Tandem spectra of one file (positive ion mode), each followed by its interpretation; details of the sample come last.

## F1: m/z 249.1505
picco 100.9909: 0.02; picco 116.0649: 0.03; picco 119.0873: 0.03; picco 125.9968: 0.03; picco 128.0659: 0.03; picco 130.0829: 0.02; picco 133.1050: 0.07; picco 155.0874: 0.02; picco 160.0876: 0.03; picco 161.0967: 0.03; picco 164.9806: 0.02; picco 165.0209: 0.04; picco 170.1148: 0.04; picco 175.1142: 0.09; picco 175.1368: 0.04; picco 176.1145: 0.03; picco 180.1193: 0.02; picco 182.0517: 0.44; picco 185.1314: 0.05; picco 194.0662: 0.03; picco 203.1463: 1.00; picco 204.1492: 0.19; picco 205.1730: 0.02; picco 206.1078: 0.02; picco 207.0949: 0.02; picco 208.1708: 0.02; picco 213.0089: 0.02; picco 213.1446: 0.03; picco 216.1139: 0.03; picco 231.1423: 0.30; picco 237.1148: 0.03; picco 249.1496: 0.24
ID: The ion is C15H21O3+. This scan alone may not settle the call. RT = 4.6 min

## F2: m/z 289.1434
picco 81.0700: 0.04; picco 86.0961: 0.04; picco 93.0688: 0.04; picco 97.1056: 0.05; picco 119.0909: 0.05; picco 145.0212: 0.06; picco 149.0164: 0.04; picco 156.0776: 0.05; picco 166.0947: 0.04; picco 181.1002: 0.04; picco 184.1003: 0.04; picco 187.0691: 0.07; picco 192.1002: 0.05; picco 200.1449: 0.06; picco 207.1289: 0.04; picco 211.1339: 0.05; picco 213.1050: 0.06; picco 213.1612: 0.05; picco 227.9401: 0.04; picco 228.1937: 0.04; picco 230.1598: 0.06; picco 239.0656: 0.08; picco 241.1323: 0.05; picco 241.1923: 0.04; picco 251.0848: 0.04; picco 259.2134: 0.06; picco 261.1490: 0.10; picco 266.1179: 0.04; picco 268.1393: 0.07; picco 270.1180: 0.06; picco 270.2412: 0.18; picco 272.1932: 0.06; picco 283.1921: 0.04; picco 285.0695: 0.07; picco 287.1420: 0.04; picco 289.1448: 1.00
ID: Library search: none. Formula: undetermined. Neutral losses: CO to 261.1490. Low-mass fragments fit 86.0961 C5H12N+. RT = 4.5 min

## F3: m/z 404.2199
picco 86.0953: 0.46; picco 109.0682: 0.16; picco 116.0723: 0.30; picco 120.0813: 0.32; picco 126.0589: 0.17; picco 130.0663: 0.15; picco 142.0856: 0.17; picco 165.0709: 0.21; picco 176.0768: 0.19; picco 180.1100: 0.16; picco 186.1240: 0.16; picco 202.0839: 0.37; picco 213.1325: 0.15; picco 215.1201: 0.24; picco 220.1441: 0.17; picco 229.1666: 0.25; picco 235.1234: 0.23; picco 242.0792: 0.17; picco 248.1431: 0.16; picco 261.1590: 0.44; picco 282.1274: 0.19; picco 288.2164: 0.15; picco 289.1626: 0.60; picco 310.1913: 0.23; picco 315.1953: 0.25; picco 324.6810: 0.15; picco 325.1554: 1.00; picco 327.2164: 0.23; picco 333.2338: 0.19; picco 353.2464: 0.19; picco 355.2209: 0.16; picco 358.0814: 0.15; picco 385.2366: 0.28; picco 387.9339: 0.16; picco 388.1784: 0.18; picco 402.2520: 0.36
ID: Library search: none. Ranked ion formulas (unconfirmed): C21H30N3O5+, score 0.10. Low-mass fragments fit 116.0723 C5H10NO2+, 86.0953 C5H12N+. RT = 3.3 min

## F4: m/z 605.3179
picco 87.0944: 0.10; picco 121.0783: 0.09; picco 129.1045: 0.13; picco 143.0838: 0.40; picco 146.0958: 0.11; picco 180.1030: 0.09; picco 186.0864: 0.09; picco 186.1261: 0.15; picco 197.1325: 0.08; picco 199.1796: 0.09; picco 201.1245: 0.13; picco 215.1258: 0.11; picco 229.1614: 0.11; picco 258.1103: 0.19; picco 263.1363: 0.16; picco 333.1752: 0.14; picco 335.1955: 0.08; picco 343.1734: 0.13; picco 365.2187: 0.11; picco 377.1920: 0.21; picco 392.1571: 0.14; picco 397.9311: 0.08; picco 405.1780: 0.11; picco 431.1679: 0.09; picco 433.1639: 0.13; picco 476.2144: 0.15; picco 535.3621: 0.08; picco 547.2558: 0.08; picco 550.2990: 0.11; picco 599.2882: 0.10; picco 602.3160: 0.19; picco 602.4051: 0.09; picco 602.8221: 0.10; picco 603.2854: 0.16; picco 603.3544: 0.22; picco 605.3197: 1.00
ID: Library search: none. Formula: undetermined. Low-mass fragments fit 129.1045 C6H13N2O+. RT = 3.5 min

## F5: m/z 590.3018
picco 86.0949: 0.09 "C5H12N+"; picco 116.0716: 0.04 "C5H10NO2+"; picco 120.0824: 0.23 "C8H10N+"; picco 129.1040: 0.06 "C6H13N2O+"; picco 136.0768: 0.07 "C8H10NO+"; picco 155.1190: 0.05 "C8H15N2O+"; picco 159.0893: 0.06; picco 167.0258: 0.05; picco 173.0937: 0.06 "C7H13N2O3+"; picco 197.1335: 0.05 "C15H17+"; picco 203.1236: 0.15 "C9H19N2OS+"; picco 205.0966: 0.08 "C11H13N2O2+"; picco 206.1044: 0.05; picco 213.0858: 0.05; picco 213.1250: 1.00 "C10H17N2O3+"; picco 214.1326: 0.12; picco 215.1409: 0.25 "C10H19N2O3+"; picco 229.1625: 0.10 "C13H25OS+"; picco 230.0820: 0.05; picco 231.1150: 0.07; picco 231.1797: 0.06; picco 262.1631: 0.05; picco 279.1406: 0.05; picco 343.1778: 0.06; picco 361.2018: 0.05; picco 385.1880: 0.05; picco 429.2790: 0.04; picco 434.2370: 0.05; picco 477.2132: 0.05 "C23H33N4O5S+ (C6H11NO lost)"; picco 540.2138: 0.05; picco 587.3385: 0.06; picco 587.3878: 0.06; picco 587.8710: 0.05; picco 588.3121: 0.10; picco 588.7731: 0.07; picco 590.3009: 0.82 "precursor"
ID: Ion C29H44N5O6S+, likely [M+H]+ of C29H43N5O6S; structure open. This scan alone may not settle the call. (p = 0.90). RT = 3.7 min.
Ranked candidates for C29H43N5O6S [M+H]+: CSCCC(NC(=O)C(N)C(C)C)C(=O)NC(Cc1ccccc1)C(=O)N1CCCC1C(=O)N1CCCC1C(=O)O (in silico) 16%; other 84%

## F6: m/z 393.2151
picco 86.0963: 0.36 "C5H12N+"; picco 87.1020: 0.20; picco 103.0628: 0.15; picco 120.0821: 1.00 "C8H10N+"; picco 143.1181: 0.18 "C7H15N2O+"; picco 165.1048: 0.17; picco 166.0920: 0.13; picco 183.1147: 0.31 "C9H15N2O2+"; picco 187.1008: 0.15; picco 191.0920: 0.17; picco 200.1404: 0.18 "C9H18N3O2+ (C10H11NO3 lost)"; picco 201.1248: 0.14 "C9H17N2O3+ (C10H12N2O2 lost)"; picco 204.1122: 0.11 "C11H14N3O+ (C8H15NO4 lost)"; picco 215.1116: 0.19; picco 217.1003: 0.20; picco 223.1099: 0.15; picco 228.1320: 0.21; picco 231.1187: 0.18; picco 233.1337: 0.15; picco 234.1278: 0.24 "C17H16N+ (C2H13N3O5 lost)"; picco 235.1108: 0.31; picco 236.1234: 0.14 "C8H18N3O5+ (C11H11N lost)"; picco 259.1402: 0.14 "C10H19N4O4+ (C9H10O lost)"; picco 261.0951: 0.13; picco 262.1177: 0.38 "C13H16N3O3+ (C6H13NO2 lost)"; picco 263.1073: 0.20; picco 263.1391: 0.15 "C14H19N2O3+ (C5H10N2O2 lost)"; picco 264.1127: 0.15 "C16H14N3O+ (C3H15NO4 lost)"; picco 267.1078: 0.12 "C11H15N4O4+ (C8H14O lost)"; picco 288.1548: 0.12 "C12H22N3O5+ (C7H7N lost)"; picco 313.1498: 0.30 "C13H21N4O5+ (C6H8 lost)"; picco 373.8363: 0.13; picco 390.6684: 0.17; picco 391.2079: 0.81; picco 391.6896: 0.12; picco 393.2121: 0.55 "precursor"
ID: Ion C19H29N4O5+, likely [M+H]+ of C19H28N4O5; structure open. This scan alone may not settle the call. (p = 0.84). RT = 3.0 min.
Ranked candidates for C19H28N4O5 [M+H]+: Asn-Ile-Phe, CCC(C)C(NC(=O)C(N)CC(N)=O)C(=O)NC(Cc1ccccc1)C(=O)O 4%; Phe-Asn-Ile, CCC(C)C(NC(=O)C(CC(N)=O)NC(=O)C(N)Cc1ccccc1)C(=O)O 3%; Asn-Leu-Phe, CC(C)CC(NC(=O)C(N)CC(N)=O)C(=O)NC(Cc1ccccc1)C(=O)O 3%; other 90%

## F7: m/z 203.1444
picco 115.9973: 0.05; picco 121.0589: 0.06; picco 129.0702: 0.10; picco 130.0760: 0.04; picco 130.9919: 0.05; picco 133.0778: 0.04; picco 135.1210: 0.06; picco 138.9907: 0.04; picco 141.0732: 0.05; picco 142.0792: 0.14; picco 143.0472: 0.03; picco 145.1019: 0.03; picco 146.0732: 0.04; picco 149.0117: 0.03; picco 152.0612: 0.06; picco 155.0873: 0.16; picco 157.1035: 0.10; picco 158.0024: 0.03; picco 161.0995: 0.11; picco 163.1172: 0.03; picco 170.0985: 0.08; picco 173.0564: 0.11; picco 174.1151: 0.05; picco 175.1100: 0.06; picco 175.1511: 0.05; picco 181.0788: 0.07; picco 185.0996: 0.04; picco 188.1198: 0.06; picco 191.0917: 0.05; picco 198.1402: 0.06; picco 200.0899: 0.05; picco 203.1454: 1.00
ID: Best ion formula, uncertain: C14H19O+. This scan alone may not settle the call. RT = 4.5 min

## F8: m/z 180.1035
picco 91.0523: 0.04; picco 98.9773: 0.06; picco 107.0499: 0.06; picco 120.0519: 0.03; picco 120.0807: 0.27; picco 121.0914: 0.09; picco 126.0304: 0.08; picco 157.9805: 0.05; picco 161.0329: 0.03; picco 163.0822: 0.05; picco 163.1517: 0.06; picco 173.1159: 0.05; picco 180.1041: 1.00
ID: Ion C10H14NO2+, likely [M+H]+ of C10H13NO2; structure open. RT = 4.2 min

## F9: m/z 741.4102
picco 86.0967: 0.07 "C5H12N+"; picco 116.0725: 0.05 "C5H10NO2+"; picco 127.0863: 0.04 "C6H11N2O+"; picco 130.0556: 0.04; picco 155.0834: 0.11 "C7H11N2O2+"; picco 159.0773: 0.07 "C6H11N2O3+"; picco 166.0832: 0.04; picco 180.1046: 0.04; picco 183.1143: 0.07 "C9H15N2O2+"; picco 187.0724: 0.08; picco 197.1267: 0.06; picco 200.1406: 0.08 "C9H18N3O2+"; picco 211.1084: 0.05 "C10H15N2O3+"; picco 214.1220: 0.04 "C14H16NO+"; picco 228.1373: 0.40; picco 243.1363: 0.09; picco 258.1547: 0.04; picco 284.1285: 0.22; picco 301.1533: 0.05; picco 302.1363: 0.06; picco 318.1667: 0.04; picco 327.2016: 0.04; picco 351.2046: 0.04; picco 397.2070: 0.07; picco 415.2217: 1.00; picco 416.2249: 0.16; picco 417.2338: 0.05; picco 454.1916: 0.04; picco 511.2536: 0.04; picco 514.2878: 0.14; picco 515.3030: 0.04; picco 554.2638: 0.04; picco 610.3207: 0.04; picco 738.3594: 0.04; picco 738.8998: 0.04; picco 741.4150: 0.81 "precursor"
ID: Best ion formula, uncertain: C33H57N8O11+. (p = 0.69). RT = 3.1 min

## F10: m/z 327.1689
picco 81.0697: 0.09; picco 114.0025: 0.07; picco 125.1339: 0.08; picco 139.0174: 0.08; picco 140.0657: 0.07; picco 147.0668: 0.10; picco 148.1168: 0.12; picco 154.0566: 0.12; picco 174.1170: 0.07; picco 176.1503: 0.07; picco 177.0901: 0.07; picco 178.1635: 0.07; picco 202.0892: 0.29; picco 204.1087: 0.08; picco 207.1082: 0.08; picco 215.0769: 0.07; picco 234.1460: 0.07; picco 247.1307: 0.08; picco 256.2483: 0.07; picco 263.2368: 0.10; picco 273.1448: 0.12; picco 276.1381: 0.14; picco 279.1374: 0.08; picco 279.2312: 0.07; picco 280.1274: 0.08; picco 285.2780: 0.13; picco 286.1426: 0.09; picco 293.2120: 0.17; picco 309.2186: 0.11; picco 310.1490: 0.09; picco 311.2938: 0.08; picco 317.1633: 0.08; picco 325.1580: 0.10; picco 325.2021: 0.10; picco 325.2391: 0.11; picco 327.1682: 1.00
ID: Best ion formula, uncertain: C17H24N2NaO3+. This ion alone may not settle the call. RT = 4.2 min

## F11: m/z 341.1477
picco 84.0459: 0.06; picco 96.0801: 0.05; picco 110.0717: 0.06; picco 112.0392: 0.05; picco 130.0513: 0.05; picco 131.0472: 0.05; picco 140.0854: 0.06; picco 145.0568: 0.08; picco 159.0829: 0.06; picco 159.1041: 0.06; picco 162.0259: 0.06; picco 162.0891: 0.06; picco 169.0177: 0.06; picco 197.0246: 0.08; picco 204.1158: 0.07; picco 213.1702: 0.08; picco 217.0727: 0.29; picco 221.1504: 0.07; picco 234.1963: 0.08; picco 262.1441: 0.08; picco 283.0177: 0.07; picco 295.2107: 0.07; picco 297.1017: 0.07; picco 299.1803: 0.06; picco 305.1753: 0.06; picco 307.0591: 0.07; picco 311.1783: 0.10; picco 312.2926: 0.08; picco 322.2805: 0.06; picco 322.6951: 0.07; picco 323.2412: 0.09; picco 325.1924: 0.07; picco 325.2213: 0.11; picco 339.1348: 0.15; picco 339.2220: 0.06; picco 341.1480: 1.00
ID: Best ion formula, uncertain: C17H22N2NaO4+. This ion alone may not settle the call. RT = 3.7 min

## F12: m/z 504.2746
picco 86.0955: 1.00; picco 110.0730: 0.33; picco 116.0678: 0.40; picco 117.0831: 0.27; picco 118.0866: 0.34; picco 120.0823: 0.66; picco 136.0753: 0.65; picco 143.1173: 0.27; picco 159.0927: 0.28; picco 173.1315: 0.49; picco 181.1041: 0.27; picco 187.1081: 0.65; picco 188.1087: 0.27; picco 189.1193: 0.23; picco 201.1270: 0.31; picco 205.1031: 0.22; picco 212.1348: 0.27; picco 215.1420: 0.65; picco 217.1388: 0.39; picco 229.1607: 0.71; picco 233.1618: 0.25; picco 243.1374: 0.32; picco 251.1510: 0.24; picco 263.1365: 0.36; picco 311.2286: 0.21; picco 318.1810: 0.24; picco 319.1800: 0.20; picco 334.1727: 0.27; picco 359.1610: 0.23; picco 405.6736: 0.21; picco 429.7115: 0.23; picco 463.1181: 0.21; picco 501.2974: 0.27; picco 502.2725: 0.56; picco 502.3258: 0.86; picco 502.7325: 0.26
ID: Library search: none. Formula: undetermined. Low-mass fragments fit 118.0866 C5H12NO2+, 86.0955 C5H12N+. RT = 3.2 min

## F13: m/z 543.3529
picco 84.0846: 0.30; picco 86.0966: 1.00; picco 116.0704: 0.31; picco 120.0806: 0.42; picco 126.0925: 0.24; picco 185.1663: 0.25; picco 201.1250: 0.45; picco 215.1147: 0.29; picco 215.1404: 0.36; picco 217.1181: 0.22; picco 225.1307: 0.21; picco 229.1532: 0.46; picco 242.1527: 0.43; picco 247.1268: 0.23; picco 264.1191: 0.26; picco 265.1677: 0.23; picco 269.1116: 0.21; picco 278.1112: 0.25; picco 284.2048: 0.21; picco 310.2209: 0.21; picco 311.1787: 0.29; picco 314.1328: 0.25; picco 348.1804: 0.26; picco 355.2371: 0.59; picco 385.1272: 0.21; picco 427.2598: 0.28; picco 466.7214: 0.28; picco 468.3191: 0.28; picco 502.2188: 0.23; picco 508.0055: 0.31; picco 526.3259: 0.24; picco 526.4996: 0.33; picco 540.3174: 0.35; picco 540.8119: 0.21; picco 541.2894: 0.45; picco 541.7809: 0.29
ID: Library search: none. Formula: undetermined. Neutral losses: NH3 to 526.3259, C2H5NO2 to 468.3191. Low-mass fragments fit 116.0704 C5H10NO2+, 86.0966 C5H12N+. RT = 3.3 min

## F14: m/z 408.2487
picco 86.0967: 0.50 "C5H12N+"; picco 91.0557: 0.11 "C7H7+"; picco 105.0432: 0.14 "C6H5N2+"; picco 116.0724: 0.28 "C5H10NO2+"; picco 120.0804: 1.00 "C8H10N+"; picco 124.0832: 0.11; picco 129.1022: 0.15 "C6H13N2O+"; picco 136.0759: 0.82 "C8H10NO+"; picco 140.1047: 0.24; picco 157.1354: 0.12 "C8H17N2O+"; picco 169.1194: 0.10; picco 187.1430: 0.11 "C9H19N2O2+"; picco 214.1093: 0.10 "C10H16NO4+ (C11H18N2O lost)"; picco 226.1261: 0.11; picco 231.1147: 0.17 "C13H15N2O2+ (C8H19NO3 lost)"; picco 241.1268: 0.11; picco 243.1368: 0.23; picco 249.1609: 0.41 "C14H21N2O2+ (C7H13NO3 lost)"; picco 261.1218: 0.14 "C14H17N2O3+ (C7H17NO2 lost)"; picco 263.1430: 0.10; picco 276.1367: 0.22; picco 277.1582: 0.63; picco 278.1357: 0.12; picco 280.1196: 0.28 "C14H18NO5+ (C7H16N2 lost)"; picco 295.1645: 0.13 "C15H23N2O4+ (C6H11NO lost)"; picco 318.1848: 0.10 "C17H24N3O3+ (C4H10O2 lost)"; picco 322.7066: 0.11; picco 362.1825: 0.11; picco 384.7194: 0.12; picco 389.7050: 0.11; picco 390.1864: 0.11; picco 391.1818: 0.13; picco 406.1858: 0.11; picco 406.6887: 0.16; picco 406.7474: 0.11; picco 408.2543: 0.35 "precursor"
ID: Best ion formula, uncertain: C21H34N3O5+. This scan alone may not settle the call. (p = 0.71). RT = 3.0 min.
Ranked candidates for C21H33N3O5 [M+H]+: Leu-Tyr-Ile, CCC(C)C(NC(=O)C(Cc1ccc(O)cc1)NC(=O)C(N)CC(C)C)C(=O)O 9%; Ile-Tyr-Ile, CCC(C)C(N)C(=O)NC(Cc1ccc(O)cc1)C(=O)NC(C(=O)O)C(C)CC 7%; Tyr-Leu-Ile, CCC(C)C(NC(=O)C(CC(C)C)NC(=O)C(N)Cc1ccc(O)cc1)C(=O)O 5%; Ile-Tyr-Leu, CCC(C)C(N)C(=O)NC(Cc1ccc(O)cc1)C(=O)NC(CC(C)C)C(=O)O 4%; Neurotensin 11-13, CCC(C)C(NC(=O)C(N)Cc1ccc(O)cc1)C(=O)NC(CC(C)C)C(=O)O 4%; other 71%

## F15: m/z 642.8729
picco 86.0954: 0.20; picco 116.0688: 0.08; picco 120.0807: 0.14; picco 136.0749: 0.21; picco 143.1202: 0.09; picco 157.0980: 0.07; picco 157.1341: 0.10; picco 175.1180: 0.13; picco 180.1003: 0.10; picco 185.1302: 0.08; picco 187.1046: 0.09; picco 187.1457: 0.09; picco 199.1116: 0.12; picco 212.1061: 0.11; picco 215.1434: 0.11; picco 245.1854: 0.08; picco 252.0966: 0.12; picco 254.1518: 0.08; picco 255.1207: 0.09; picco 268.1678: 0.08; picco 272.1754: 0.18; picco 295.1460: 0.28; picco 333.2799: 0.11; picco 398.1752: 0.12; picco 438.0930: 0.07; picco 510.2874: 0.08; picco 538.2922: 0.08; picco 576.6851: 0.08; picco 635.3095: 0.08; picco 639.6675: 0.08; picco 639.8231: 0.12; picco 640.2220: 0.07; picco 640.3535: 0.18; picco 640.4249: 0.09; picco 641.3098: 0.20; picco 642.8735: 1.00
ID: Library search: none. Formula: undetermined. Low-mass fragments fit 143.1202 C7H15N2O+, 86.0954 C5H12N+. RT = 3.5 min

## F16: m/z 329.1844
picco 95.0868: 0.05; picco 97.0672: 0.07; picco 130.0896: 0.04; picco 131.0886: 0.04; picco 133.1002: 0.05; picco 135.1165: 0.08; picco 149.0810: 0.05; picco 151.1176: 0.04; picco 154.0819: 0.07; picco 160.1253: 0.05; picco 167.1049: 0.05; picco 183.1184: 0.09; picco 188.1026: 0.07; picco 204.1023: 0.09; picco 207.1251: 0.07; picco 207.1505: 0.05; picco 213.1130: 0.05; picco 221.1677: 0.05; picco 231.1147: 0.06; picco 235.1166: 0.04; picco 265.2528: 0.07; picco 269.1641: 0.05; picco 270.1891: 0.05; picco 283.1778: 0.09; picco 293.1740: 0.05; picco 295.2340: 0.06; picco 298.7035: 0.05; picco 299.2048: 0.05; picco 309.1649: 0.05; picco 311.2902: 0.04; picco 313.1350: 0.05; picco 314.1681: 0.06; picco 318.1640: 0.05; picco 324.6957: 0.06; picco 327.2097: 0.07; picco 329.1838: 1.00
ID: Best ion formula, uncertain: C17H26N2NaO3+. This ion alone may not settle the call. RT = 4.4 min

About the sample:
Sample origin: Mus musculus
Acquired on: maXis
Preparation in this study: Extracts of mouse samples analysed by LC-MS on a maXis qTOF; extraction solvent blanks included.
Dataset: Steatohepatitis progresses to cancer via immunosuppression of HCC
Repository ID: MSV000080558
